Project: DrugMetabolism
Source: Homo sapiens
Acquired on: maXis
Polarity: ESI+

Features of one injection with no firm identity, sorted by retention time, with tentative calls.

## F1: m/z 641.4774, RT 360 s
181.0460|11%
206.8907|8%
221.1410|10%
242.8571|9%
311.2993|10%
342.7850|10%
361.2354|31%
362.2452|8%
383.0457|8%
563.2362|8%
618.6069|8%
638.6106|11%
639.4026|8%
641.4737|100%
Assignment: Tentative composition C40H65O6+. This scan alone may not settle the call.

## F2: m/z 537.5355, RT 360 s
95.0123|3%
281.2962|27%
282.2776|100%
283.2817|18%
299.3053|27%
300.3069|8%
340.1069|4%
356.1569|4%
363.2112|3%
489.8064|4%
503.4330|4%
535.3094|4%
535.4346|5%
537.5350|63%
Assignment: Tentatively N-[2-(hexadecanoylamino)ethyl]hexadecanamide, CCCCCCCCCCCCCCCC(=O)NCCNC(=O)CCCCCCCCCCCCCCC or a related isomer (C34H68N2O2, [M+H]+). Likely class: Fatty Acyls. This scan alone may not settle the call. Estimated probability 0.63.
Structure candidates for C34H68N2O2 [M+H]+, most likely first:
N-[2-(hexadecanoylamino)ethyl]hexadecanamide, CCCCCCCCCCCCCCCC(=O)NCCNC(=O)CCCCCCCCCCCCCCC, p=0.63
something else, p=0.37
Peaks:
m/z 281.2962 C18H37N2+
m/z 282.2776 C18H36NO+
m/z 299.3053 C18H39N2O+
m/z 537.5350 C34H69N2O2+ precursor

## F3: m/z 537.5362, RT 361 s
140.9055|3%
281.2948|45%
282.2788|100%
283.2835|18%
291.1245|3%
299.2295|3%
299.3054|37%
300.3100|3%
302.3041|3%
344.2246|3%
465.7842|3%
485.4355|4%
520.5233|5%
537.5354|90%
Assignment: Tentatively N-[2-(hexadecanoylamino)ethyl]hexadecanamide, CCCCCCCCCCCCCCCC(=O)NCCNC(=O)CCCCCCCCCCCCCCC or a related isomer (C34H68N2O2, [M+H]+). Likely class: Fatty Acyls. Estimated probability 0.64.
Structure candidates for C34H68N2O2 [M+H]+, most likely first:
N-[2-(hexadecanoylamino)ethyl]hexadecanamide, CCCCCCCCCCCCCCCC(=O)NCCNC(=O)CCCCCCCCCCCCCCC, p=0.64
something else, p=0.36
Peaks:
m/z 281.2948 C18H37N2+
m/z 282.2788 C18H36NO+
m/z 299.3054 C18H39N2O+
m/z 537.5354 C34H69N2O2+ precursor

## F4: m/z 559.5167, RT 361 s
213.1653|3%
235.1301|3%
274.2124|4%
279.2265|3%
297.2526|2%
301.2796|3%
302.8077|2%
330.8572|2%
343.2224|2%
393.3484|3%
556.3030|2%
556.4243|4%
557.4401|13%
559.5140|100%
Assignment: Ion formula C34H68N2NaO2+; adduct and structure open. This ion alone may not settle the call.

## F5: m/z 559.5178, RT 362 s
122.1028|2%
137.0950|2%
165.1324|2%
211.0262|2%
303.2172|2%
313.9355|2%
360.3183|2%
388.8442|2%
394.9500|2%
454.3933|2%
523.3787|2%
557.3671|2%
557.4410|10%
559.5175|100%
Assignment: Ion formula C34H68N2NaO2+; adduct and structure open. This ion alone may not settle the call.

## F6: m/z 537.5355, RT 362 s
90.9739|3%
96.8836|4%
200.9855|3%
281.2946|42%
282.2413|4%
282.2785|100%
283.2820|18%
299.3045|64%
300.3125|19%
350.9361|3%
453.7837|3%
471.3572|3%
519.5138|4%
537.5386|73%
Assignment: Tentatively N-[2-(hexadecanoylamino)ethyl]hexadecanamide, CCCCCCCCCCCCCCCC(=O)NCCNC(=O)CCCCCCCCCCCCCCC or a related isomer (C34H68N2O2, [M+H]+). Likely class: Fatty Acyls. Estimated probability 0.65.
Structure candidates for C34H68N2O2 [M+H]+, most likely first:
N-[2-(hexadecanoylamino)ethyl]hexadecanamide, CCCCCCCCCCCCCCCC(=O)NCCNC(=O)CCCCCCCCCCCCCCC, p=0.65
something else, p=0.35
Peaks:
m/z 281.2946 C18H37N2+
m/z 282.2785 C18H36NO+
m/z 299.3045 C18H39N2O+
m/z 537.5386 C34H69N2O2+ precursor

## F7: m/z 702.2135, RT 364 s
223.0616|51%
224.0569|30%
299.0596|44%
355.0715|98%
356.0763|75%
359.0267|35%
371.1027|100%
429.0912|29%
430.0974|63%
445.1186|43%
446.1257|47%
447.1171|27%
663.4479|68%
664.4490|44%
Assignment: Likely siloxane background ion. This scan alone may not settle the call. Estimated probability 0.93.

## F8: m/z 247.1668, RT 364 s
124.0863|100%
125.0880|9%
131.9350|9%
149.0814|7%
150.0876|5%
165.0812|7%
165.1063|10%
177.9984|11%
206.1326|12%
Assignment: Tentative composition C12H19N6+. This scan alone may not settle the call. Estimated probability 0.90.
Peaks:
m/z 124.0863 C6H10N3+
m/z 149.0814 C7H9N4+

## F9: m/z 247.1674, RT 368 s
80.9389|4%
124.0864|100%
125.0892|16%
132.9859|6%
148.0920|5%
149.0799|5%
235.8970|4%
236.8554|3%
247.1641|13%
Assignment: Tentative composition C12H19N6+. This scan alone may not settle the call. Estimated probability 0.90.
Peaks:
m/z 124.0864 C6H10N3+
m/z 149.0799 C7H9N4+
m/z 247.1641 C12H19N6+ precursor

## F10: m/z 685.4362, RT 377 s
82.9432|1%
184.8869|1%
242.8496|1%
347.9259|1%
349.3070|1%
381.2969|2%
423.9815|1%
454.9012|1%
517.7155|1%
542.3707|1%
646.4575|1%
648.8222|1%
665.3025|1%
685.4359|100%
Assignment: Ion formula C42H63NaO4P+; adduct and structure open. This ion alone may not settle the call.

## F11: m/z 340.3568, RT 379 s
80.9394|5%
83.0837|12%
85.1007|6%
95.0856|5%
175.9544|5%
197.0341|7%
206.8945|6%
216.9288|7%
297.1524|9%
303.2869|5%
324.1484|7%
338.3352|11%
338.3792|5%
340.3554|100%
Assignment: Tentative composition C22H46NO+. This scan alone may not settle the call.

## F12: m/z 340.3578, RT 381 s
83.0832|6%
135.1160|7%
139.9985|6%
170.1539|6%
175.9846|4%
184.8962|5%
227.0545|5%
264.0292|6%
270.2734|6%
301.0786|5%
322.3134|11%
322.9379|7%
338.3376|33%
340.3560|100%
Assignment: Tentative composition C22H46NO+. This scan alone may not settle the call.

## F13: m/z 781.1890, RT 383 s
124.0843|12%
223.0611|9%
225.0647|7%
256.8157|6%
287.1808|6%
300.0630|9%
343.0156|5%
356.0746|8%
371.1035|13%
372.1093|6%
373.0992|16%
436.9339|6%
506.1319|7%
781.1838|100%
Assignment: No confident formula. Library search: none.

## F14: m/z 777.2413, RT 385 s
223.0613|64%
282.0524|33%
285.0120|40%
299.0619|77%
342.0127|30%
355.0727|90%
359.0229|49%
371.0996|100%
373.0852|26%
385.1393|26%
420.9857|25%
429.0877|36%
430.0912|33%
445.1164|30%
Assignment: Likely siloxane background ion. This scan alone may not settle the call. Estimated probability 0.89.

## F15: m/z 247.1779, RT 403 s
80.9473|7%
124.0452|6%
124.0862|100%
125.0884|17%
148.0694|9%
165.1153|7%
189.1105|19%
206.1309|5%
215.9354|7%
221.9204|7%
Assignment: Ranked ion formulas (unconfirmed): C15H23N2O+ (score 0.12, explains 35%). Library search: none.

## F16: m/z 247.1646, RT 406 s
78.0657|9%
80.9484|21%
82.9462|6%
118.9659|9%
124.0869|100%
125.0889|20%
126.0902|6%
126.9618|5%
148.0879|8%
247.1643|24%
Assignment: Tentative composition C12H19N6+. This scan alone may not settle the call. Estimated probability 0.86.
Peaks:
m/z 124.0869 C6H10N3+
m/z 148.0879 C8H10N3+
m/z 247.1643 C12H19N6+ precursor

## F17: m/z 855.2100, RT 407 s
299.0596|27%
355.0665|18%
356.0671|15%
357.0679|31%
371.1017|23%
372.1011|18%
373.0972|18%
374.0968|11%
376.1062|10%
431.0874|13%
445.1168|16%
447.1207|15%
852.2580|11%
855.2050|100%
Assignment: Likely siloxane background ion. This scan alone may not settle the call. Estimated probability 0.93.

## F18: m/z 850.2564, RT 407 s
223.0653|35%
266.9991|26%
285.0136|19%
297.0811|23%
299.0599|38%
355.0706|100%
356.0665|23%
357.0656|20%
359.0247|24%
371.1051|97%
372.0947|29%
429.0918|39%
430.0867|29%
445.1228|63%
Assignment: Likely siloxane background ion. This scan alone may not settle the call. Estimated probability 0.93.

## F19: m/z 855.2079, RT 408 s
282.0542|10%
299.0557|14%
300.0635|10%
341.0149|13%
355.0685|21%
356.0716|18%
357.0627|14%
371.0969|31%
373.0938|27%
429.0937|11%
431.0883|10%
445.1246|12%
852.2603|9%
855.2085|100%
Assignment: Likely siloxane background ion. This scan alone may not settle the call. Estimated probability 0.93.

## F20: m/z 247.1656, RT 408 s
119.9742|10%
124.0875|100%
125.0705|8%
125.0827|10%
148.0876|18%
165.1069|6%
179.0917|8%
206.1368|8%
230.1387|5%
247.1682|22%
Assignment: Tentative composition C12H19N6+. This scan alone may not settle the call. Estimated probability 0.90.
Peaks:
m/z 124.0875 C6H10N3+
m/z 125.0827 C5H9N4+
m/z 148.0876 C8H10N3+
m/z 230.1387 C12H16N5+
m/z 247.1682 C12H19N6+ precursor

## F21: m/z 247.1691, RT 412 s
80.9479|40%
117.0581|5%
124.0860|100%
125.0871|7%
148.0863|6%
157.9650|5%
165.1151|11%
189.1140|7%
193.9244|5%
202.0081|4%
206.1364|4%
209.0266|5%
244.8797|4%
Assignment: Tentative composition C12H19N6+. This scan alone may not settle the call. Estimated probability 0.90.
Peaks:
m/z 124.0860 C6H10N3+
m/z 148.0863 C8H10N3+
m/z 189.1140 C10H13N4+

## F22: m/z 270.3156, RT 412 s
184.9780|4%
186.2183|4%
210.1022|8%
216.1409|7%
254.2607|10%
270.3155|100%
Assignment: Tentative composition C18H40N+.

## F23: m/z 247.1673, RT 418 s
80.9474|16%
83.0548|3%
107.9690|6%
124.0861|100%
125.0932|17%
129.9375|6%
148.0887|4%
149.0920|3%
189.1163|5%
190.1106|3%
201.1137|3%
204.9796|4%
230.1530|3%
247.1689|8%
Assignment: Ion formula C12H19N6+; adduct and structure open. This scan alone may not settle the call. Estimated probability 0.97.
Peaks:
m/z 124.0861 C6H10N3+

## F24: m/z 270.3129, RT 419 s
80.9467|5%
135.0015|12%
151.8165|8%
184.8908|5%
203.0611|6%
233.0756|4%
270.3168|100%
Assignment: Tentative composition C18H40N+. This scan alone may not settle the call.

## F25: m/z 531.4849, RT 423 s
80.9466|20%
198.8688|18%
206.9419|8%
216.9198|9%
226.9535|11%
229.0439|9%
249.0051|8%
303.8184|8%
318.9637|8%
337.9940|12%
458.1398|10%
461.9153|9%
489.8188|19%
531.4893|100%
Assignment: Ion formula C32H64N2NaO2+; adduct and structure open. This ion alone may not settle the call.

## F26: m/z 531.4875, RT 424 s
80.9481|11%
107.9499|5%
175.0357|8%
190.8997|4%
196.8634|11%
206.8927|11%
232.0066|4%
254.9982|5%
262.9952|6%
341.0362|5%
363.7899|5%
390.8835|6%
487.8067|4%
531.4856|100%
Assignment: Ion formula C32H64N2NaO2+; adduct and structure open. This ion alone may not settle the call.

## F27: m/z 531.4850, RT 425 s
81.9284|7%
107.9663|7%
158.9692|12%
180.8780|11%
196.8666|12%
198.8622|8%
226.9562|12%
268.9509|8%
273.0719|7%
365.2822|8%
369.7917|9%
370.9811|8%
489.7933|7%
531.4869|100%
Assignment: Ion formula C32H64N2NaO2+; adduct and structure open. This ion alone may not settle the call.

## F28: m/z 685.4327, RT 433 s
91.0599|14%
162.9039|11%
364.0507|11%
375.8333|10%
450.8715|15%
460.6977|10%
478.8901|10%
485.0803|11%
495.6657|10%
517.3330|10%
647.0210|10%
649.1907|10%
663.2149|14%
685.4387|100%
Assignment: Tentative composition C42H63NaO4P+. This ion alone may not settle the call.

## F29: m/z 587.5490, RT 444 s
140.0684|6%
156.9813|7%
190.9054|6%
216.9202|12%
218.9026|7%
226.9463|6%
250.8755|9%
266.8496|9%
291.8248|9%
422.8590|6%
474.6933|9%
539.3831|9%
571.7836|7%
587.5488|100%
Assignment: Ion formula C36H72N2NaO2+; adduct and structure open. This ion alone may not settle the call.
